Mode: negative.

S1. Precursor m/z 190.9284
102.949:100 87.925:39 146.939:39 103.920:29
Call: Likely inorganic or metal-containing ion.

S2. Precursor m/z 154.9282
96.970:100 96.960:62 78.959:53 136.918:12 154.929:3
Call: Likely inorganic or metal-containing ion.

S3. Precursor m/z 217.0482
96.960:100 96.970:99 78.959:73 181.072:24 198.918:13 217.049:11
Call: Best ion formula, uncertain: C6H14ClO6-.
Fragment ions: 78.959 CClO2- | 96.970 CH2ClO3- | 181.072 C6H13O6- loss of HCl | 217.049 precursor

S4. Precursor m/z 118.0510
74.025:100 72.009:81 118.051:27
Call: [M-H]- of C4H9NO3; a weak lead is threonine, CC(O)C(N)C(=O)O or something close to it. Class: Carboxylic acids and derivatives.
Candidates for C4H9NO3 [M-H]-, with the chance of each: threonine, CC(O)C(N)C(=O)O, p=0.47 | none of these, p=0.53
Fragment ions: 72.009 C2H2NO2- loss of C2H6O | 74.025 C2H4NO2- loss of C2H4O | 118.051 precursor

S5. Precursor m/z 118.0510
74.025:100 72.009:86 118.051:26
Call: [M-H]- of C4H9NO3; a weak lead is threonine, CC(O)C(N)C(=O)O or something close to it. Class: Carboxylic acids and derivatives.
Candidates for C4H9NO3 [M-H]-, with the chance of each: threonine, CC(O)C(N)C(=O)O, p=0.47 | none of these, p=0.53
Fragment ions: 72.009 C2H2NO2- loss of C2H6O | 74.025 C2H4NO2- loss of C2H4O | 118.051 precursor

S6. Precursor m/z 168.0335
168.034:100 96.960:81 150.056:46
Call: Ion C4H10NO4S-, likely [M-H]- of C4H11NO4S; structure open. Class: Organic sulfuric acids and derivatives.
Fragment ions: 96.960 HO4S- loss of C4H9N | 168.034 precursor

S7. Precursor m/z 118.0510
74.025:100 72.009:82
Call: [M-H]- of C4H9NO3; a weak lead is threonine, CC(O)C(N)C(=O)O or something close to it. Class: Carboxylic acids and derivatives.
Candidates for C4H9NO3 [M-H]-, with the chance of each: threonine, CC(O)C(N)C(=O)O, p=0.47 | none of these, p=0.53
Fragment ions: 72.009 C2H2NO2- loss of C2H6O | 74.025 C2H4NO2- loss of C2H4O

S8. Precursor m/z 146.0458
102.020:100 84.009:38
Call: Ion formula C5H8NO4-; adduct and structure open. May be an in-source fragment.
Fragment ions: 84.009 C3H2NO2- loss of C2H6O2 | 102.020 C3H4NO3- loss of C2H4O

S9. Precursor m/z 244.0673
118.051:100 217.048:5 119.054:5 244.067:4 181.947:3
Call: Formula candidates: C6H14NO9- (score 0.64, explains 54%). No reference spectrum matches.

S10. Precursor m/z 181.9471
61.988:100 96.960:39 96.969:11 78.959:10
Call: Likely inorganic or metal-containing ion.

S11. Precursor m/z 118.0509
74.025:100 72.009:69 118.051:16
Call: Ion formula C4H8NO3-; adduct and structure open. Class: Carboxylic acids and derivatives. May be an in-source fragment.
Fragment ions: 72.009 C2H2NO2- loss of C2H6O | 74.025 C2H4NO2- loss of C2H4O | 118.051 precursor

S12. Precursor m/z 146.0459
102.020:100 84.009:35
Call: Ion formula C5H8NO4-; adduct and structure open. May be an in-source fragment.
Fragment ions: 84.009 C3H2NO2- loss of C2H6O2 | 102.020 C3H4NO3- loss of C2H4O

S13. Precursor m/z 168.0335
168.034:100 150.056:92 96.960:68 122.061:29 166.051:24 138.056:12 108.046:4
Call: Formula: undetermined. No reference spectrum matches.

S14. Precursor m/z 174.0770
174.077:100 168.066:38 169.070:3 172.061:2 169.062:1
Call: Ion formula C7H12NO4-; adduct and structure open. A better scan would help confirm this.

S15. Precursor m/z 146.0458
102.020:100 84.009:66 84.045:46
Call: Ion formula C5H8NO4-; adduct and structure open. May be an in-source fragment.
Fragment ions: 84.009 C3H2NO2- loss of C2H6O2 | 84.045 C4H6NO- loss of CH2O3 | 102.020 C3H4NO3- loss of C2H4O

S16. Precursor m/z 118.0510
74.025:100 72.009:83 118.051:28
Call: Ion formula C4H8NO3-; adduct and structure open. Class: Carboxylic acids and derivatives. May be an in-source fragment.
Fragment ions: 72.009 C2H2NO2- loss of C2H6O | 74.025 C2H4NO2- loss of C2H4O | 118.051 precursor

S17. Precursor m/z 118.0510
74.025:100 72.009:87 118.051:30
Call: Ion formula C4H8NO3-; adduct and structure open. Class: Carboxylic acids and derivatives. May be an in-source fragment.
Fragment ions: 72.009 C2H2NO2- loss of C2H6O | 74.025 C2H4NO2- loss of C2H4O | 118.051 precursor

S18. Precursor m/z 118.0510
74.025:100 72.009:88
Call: Ion formula C4H8NO3-; adduct and structure open. Class: Carboxylic acids and derivatives. May be an in-source fragment.
Fragment ions: 72.009 C2H2NO2- loss of C2H6O | 74.025 C2H4NO2- loss of C2H4O

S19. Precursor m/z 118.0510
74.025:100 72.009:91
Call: Ion formula C4H8NO3-; adduct and structure open. Class: Carboxylic acids and derivatives. May be an in-source fragment.
Fragment ions: 72.009 C2H2NO2- loss of C2H6O | 74.025 C2H4NO2- loss of C2H4O

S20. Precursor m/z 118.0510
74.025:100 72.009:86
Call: Ion formula C4H8NO3-; adduct and structure open. May be an in-source fragment.
Fragment ions: 72.009 C2H2NO2- loss of C2H6O | 74.025 C2H4NO2- loss of C2H4O

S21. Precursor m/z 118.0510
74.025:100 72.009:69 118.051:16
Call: Ion formula C4H8NO3-; adduct and structure open. Class: Carboxylic acids and derivatives. May be an in-source fragment.
Fragment ions: 72.009 C2H2NO2- loss of C2H6O | 74.025 C2H4NO2- loss of C2H4O | 118.051 precursor

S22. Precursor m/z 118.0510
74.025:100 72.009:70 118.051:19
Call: Ion formula C4H8NO3-; adduct and structure open. Class: Carboxylic acids and derivatives. May be an in-source fragment.
Fragment ions: 72.009 C2H2NO2- loss of C2H6O | 74.025 C2H4NO2- loss of C2H4O | 118.051 precursor

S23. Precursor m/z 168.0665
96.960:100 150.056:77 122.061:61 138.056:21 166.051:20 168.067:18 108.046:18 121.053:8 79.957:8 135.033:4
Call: Ion formula C8H10NO3-; adduct and structure open. Class: Pyridines and derivatives.
Fragment ions: 108.046 C6H6NO- loss of C2H4O2 | 122.061 C7H8NO- loss of CH2O2 | 138.056 C7H8NO2- loss of CH2O | 150.056 C8H8NO2- loss of H2O | 168.067 precursor

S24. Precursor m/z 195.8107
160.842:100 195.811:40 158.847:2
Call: Likely inorganic or metal-containing ion.

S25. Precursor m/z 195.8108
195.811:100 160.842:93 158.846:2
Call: Likely inorganic or metal-containing ion.

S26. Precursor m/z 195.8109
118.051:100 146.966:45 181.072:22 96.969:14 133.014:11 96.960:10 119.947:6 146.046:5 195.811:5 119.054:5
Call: Likely inorganic or metal-containing ion. A better scan would help confirm this.

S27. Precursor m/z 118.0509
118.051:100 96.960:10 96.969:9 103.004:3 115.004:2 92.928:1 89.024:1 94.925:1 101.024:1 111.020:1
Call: Ion C4H8NO3-, likely [M-H]- of C4H9NO3; structure open.

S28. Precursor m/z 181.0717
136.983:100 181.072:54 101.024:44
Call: Ion formula C6H13O6-; adduct and structure open. A better scan would help confirm this. Some main peaks are unassigned, so the spectrum may be mixed.

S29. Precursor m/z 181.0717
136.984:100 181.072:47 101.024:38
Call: Ion formula C6H13O6-; adduct and structure open. A better scan would help confirm this. Some main peaks are unassigned, so the spectrum may be mixed.

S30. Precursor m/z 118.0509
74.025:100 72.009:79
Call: threonine, CC(O)C(N)C(=O)O; C4H9NO3, [M-H]-. No standard was run. Class: Carboxylic acids and derivatives.
Candidates for C4H9NO3 [M-H]-, with the chance of each: threonine, CC(O)C(N)C(=O)O, p=0.93 | none of these, p=0.07
Fragment ions: 72.009 C2H2NO2- loss of C2H6O | 74.025 C2H4NO2- glycinate
